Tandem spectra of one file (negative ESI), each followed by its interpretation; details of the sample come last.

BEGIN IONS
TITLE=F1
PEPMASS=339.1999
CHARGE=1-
63.061 13
77.984 12
138.990 13
183.012 95 C8H7O3S-
339.200 999 C19H31O3S- (precursor)
END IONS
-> Tentative composition C19H31O3S-. Estimated probability 0.53. It comes off at 2.8 min. Energy setting: 32.5.

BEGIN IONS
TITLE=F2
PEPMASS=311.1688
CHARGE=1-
85.917 10
100.047 11
121.134 11
183.011 101 C8H7O3S-
184.019 12 C8H8O3S-•
311.169 999 C17H27O3S- (precursor)
END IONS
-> [M-H]- of C17H28O3S; a weak lead is 4-undecan-3-ylbenzenesulfonic acid, CCCCCCCCC(CC)c1ccc(S(=O)(=O)O)cc1 or something close to it. Class: Benzene and substituted derivatives. Estimated probability 0.50. It comes off at 3.0 min. Energy setting: 32.5.
Chance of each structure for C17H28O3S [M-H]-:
- C11-LAS, CCCCCCC(CCCC)c1ccc(S(=O)(=O)O)cc1 30%
- 4-undecan-3-ylbenzenesulfonic acid, CCCCCCCCC(CC)c1ccc(S(=O)(=O)O)cc1 18%
- 4-undecylbenzenesulfonic acid, CCCCCCCCCCCc1ccc(S(=O)(=O)O)cc1 8%
- 4-undecan-2-ylbenzenesulfonic acid, CCCCCCCCCC(C)c1ccc(S(=O)(=O)O)cc1 4%
- other 40%

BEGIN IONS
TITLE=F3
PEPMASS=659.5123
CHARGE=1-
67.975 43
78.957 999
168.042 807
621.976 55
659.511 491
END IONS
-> Tentative composition C36H72N2O6P-. It comes off at 3.0 min. Energy setting: 32.5.

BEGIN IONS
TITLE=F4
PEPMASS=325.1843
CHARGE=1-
183.011 107 C8H7O3S-
230.104 9
325.184 999 C18H29O3S- (precursor)
END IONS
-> [M-H]- of C18H30O3S; a weak lead is Dodecylbenzenesulfonic acid, CCCCCCCCCCCCc1ccc(S(=O)(=O)O)cc1 or something close to it. Class: Benzene and substituted derivatives. This scan alone may not settle the call. Estimated probability 0.54. It comes off at 2.9 min. Energy setting: 32.5.
Chance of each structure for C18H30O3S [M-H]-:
- Dodecylbenzenesulfonic acid, CCCCCCCCCCCCc1ccc(S(=O)(=O)O)cc1 54%
- 4-dodecan-3-ylbenzenesulfonic acid, CCCCCCCCCC(CC)c1ccc(S(=O)(=O)O)cc1 8%
- other 38%

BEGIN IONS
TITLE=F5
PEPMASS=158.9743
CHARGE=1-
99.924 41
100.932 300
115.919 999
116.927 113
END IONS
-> Reads as inorganic or metal-containing ion. Estimated probability 0.80. It comes off at 2.9 min. Energy setting: 32.5.

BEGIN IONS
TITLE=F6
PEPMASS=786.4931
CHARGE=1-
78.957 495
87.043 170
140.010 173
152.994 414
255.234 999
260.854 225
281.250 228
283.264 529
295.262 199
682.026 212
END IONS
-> Tentative composition C41H73NO11P-. It comes off at 2.8 min. Energy setting: 32.5.

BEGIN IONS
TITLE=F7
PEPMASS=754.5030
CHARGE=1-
78.958 259
113.095 151
140.010 214 C6H4O4-•
167.107 999 C10H15O2-
196.038 145 C5H11NO5P-
279.233 376 C18H31O2-
317.213 297 C20H29O3-
335.222 585 C20H31O4-
436.286 237
583.387 145
END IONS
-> Tentative composition C41H73NO9P-. Class: Glycerophospholipids. This scan alone may not settle the call. Estimated probability 0.78. It comes off at 2.8 min. Energy setting: 32.5.

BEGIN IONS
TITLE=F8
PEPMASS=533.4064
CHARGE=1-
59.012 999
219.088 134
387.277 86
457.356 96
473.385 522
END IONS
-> Precursor loses C2H4O2 to 473.385. Formula candidates: C30H53N4O4- (85% of fragment height). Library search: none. It comes off at 3.0 min. Energy setting: 32.5.

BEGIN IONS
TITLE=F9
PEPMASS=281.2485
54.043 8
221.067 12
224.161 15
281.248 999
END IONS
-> Ion formula C18H33O2-; adduct and structure open. Possibly formed in the source. It comes off at 2.8 min. Energy setting: 32.5.

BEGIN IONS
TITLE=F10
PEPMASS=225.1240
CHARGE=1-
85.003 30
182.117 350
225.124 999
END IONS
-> Ion formula C11H17N2O3-; adduct and structure open. This scan alone may not settle the call. It comes off at 2.8 min. Energy setting: 32.5.

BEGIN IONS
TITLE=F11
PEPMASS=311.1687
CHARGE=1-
62.005 8
112.031 9
183.011 99 C8H7O3S-
311.169 999 C17H27O3S- (precursor)
END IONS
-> [M-H]- of C17H28O3S; a weak lead is C11-LAS, CCCCCCC(CCCC)c1ccc(S(=O)(=O)O)cc1 or something close to it. Estimated probability 0.64. It comes off at 2.9 min. Energy setting: 32.5.
Chance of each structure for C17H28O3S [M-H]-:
- C11-LAS, CCCCCCC(CCCC)c1ccc(S(=O)(=O)O)cc1 37%
- 4-undecan-3-ylbenzenesulfonic acid, CCCCCCCCC(CC)c1ccc(S(=O)(=O)O)cc1 7%
- other 56%

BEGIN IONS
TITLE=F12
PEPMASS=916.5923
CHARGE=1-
78.957 272
82.976 121
118.067 129 C8H8N-
141.016 178
155.070 163 C8H11O3-
283.264 999 C18H35O2-
340.226 132 C15H35NO5P-
351.219 410 C23H29NO2-•
479.862 153
842.546 269
END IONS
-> Tentative composition C48H87NO13P-. Estimated probability 0.61. It comes off at 2.9 min. Energy setting: 32.5.

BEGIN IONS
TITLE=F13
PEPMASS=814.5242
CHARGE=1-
78.957 393
109.064 141
140.011 315 C6H4O4-•
196.037 246 C5H11NO5P-
255.233 234 C16H31O2-
283.264 999 C18H35O2-
351.216 232 C20H31O5-
367.213 262 C20H31O6-
464.315 271 C23H47NO6P-
814.527 380 C43H77NO11P- (precursor)
END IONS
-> Tentative composition C43H77NO11P-. Estimated probability 0.67. It comes off at 2.8 min. Energy setting: 32.5.

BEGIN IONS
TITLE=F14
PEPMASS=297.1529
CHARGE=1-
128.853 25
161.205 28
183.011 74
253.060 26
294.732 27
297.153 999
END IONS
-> Tentative composition C16H25O3S-. This scan alone may not settle the call. It comes off at 2.9 min. Energy setting: 32.5.

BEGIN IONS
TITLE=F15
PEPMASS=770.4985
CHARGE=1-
59.012 112
78.957 198
140.010 154 C6H4O4-•
196.037 133 C5H11NO5P-
255.233 999 C16H31O2-
281.249 230 C18H33O2-
307.228 199 C19H31O3-
335.224 186
452.279 127
770.502 119 C41H73NO10P- (precursor)
END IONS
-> Tentatively the lipid PE 36:4;O2 (C41H74NO10P, [M-H]-). Estimated probability 0.66. It comes off at 2.8 min. Energy setting: 32.5.

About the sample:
Source: Homo sapiens
Mass spectrometer: Thermo Q Exactive Orbitrap
Method: reversed-phase C18, negative mode
Extract: methanol
Clinical group: healthy control
Material: whole blood
Run details: chromatography: Reversed phase; Phenomenex Kinetex C18 (30 x 2.1mm,1.7um); disease state: Healthy control
Title: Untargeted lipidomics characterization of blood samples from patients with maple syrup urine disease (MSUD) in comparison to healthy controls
